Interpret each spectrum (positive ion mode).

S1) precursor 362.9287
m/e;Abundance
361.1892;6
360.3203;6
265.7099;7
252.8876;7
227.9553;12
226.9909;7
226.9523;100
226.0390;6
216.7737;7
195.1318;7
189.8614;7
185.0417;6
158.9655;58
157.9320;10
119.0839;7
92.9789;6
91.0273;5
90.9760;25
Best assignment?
Reads as inorganic or metal-containing ion. Confidence 0.80. RT = 9.7 min

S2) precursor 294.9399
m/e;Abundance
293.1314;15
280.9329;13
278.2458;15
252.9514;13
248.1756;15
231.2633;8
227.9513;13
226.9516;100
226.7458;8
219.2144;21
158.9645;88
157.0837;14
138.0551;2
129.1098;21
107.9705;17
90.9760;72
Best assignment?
Reads as inorganic or metal-containing ion. Confidence 0.80. RT = 9.7 min

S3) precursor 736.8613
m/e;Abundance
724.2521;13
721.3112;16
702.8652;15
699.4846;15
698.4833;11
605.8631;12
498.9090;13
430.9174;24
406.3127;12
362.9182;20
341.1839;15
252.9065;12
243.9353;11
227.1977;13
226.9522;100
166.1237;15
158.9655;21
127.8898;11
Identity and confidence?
Losses from the precursor: H2S to 702.8652. By mass alone: 166.1237 C10H16NO+. RT = 9.9 min

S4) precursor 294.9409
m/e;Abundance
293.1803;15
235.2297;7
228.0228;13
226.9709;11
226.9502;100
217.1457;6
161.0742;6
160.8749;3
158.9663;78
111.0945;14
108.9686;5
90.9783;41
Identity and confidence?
Reads as inorganic or metal-containing ion. Confidence 0.80. RT = 9.7 min

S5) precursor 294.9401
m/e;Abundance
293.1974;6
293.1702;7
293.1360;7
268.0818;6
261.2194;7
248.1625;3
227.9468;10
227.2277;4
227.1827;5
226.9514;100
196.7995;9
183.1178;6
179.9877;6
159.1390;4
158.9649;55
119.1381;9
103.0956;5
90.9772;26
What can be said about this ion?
Reads as salt cluster ion (C4H4O8Na5+). A better scan would help confirm this. Confidence 0.94. RT = 9.8 min

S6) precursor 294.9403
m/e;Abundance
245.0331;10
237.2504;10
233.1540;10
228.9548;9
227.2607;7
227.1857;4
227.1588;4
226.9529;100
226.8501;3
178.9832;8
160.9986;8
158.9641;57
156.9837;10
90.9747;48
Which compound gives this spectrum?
Reads as salt cluster ion (C4H4O8Na5+). A better scan would help confirm this. Confidence 0.94. RT = 9.7 min

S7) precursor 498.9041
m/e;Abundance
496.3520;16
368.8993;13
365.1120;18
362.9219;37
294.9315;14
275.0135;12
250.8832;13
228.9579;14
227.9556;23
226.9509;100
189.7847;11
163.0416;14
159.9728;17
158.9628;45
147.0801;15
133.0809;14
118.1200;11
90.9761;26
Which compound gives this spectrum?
Reads as inorganic or metal-containing ion. A better scan would help confirm this. Confidence 0.72. RT = 9.7 min

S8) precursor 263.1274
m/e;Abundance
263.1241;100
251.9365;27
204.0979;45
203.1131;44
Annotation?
Best ion formula, uncertain: C13H20NaO4+. A better scan would help confirm this. RT = 9.5 min

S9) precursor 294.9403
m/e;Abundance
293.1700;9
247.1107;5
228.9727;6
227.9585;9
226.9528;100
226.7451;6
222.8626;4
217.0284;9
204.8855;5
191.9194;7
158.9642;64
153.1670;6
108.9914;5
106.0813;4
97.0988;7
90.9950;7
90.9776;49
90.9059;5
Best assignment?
Reads as inorganic or metal-containing ion. Confidence 0.80. RT = 9.9 min

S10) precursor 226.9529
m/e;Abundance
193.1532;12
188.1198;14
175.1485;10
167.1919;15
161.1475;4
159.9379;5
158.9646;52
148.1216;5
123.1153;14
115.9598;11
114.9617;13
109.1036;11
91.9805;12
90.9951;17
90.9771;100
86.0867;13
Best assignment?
Reads as salt cluster ion (C3HO4F3Na3+). A better scan would help confirm this. Confidence 0.95. RT = 9.7 min

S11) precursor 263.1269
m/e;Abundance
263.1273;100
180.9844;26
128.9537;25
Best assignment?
Best ion formula, uncertain: C13H20NaO4+. A better scan would help confirm this. RT = 9.6 min

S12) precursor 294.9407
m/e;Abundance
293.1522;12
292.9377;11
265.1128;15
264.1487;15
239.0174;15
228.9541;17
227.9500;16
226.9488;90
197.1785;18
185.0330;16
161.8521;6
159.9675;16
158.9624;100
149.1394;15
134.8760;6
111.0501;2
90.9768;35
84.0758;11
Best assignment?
Reads as inorganic or metal-containing ion. Confidence 0.80. RT = 9.9 min

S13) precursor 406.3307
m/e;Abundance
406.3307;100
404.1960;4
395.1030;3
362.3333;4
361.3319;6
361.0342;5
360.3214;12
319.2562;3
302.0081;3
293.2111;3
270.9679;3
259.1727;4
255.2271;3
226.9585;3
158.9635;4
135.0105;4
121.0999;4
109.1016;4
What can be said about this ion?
Ion formula C23H45NNaO3+; adduct and structure open. This ion alone may not settle the call. RT = 9.6 min

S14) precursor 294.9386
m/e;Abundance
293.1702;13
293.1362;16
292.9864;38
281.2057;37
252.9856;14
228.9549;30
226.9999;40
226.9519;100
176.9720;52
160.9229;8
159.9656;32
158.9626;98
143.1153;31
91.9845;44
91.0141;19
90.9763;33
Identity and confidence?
Reads as salt cluster ion (C4H4O8Na5+). A better scan would help confirm this. Confidence 0.93. RT = 9.5 min

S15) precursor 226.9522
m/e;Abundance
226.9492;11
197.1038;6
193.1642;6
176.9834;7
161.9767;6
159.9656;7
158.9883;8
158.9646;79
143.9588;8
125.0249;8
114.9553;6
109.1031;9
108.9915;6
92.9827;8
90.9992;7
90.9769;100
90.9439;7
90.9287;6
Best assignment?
Reads as inorganic or metal-containing ion. Confidence 0.80. RT = 9.6 min

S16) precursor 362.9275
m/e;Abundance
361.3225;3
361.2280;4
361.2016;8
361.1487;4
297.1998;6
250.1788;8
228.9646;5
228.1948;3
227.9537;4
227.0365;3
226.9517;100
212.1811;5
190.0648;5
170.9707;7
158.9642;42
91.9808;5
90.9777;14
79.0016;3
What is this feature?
Reads as inorganic or metal-containing ion. Confidence 0.80. RT = 9.8 min

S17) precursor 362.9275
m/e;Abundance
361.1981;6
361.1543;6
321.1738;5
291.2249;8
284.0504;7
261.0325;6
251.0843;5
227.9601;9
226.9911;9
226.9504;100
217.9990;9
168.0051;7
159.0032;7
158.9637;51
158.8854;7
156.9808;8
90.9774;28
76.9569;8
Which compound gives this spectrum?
Reads as inorganic or metal-containing ion. Confidence 0.80. RT = 9.8 min

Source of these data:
Organism: Homo sapiens
Acquired on: maXis
Clinical group: healthy
Method: C18 reverse phase, ESI positive, maXis
Extract: ethanol-water (1:1)
Material: hand skin swab
Dataset: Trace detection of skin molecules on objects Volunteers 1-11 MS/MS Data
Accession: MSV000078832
